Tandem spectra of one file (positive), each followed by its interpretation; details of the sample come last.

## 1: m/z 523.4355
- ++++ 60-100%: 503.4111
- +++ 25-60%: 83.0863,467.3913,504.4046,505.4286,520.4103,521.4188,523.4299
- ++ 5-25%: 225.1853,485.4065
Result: Tentative composition C32H59O5+. Observed at 10.4 min.

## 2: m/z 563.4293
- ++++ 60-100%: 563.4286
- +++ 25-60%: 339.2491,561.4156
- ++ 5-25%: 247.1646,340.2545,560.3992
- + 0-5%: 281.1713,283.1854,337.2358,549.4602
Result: Tentative composition C32H60NaO6+. Another ion of the same compound would help confirm this. Observed at 10.4 min.

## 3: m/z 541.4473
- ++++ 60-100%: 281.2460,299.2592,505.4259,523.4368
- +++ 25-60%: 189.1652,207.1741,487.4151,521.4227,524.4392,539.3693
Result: Tentative composition C32H61O6+. Observed at 10.4 min.

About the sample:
Organism: Homo sapiens
Acquired on: maXis 4G
Preparation in this study: Plasma extracted with the blood plasma SOP; analysed by untargeted LC-MS/MS on a maXis 4G QTOF.
Study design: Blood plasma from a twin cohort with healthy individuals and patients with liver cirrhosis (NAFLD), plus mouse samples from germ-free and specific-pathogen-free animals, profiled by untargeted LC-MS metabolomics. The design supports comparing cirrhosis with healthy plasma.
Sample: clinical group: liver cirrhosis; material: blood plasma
Dataset: Nobel twin study blood plasma
Accession: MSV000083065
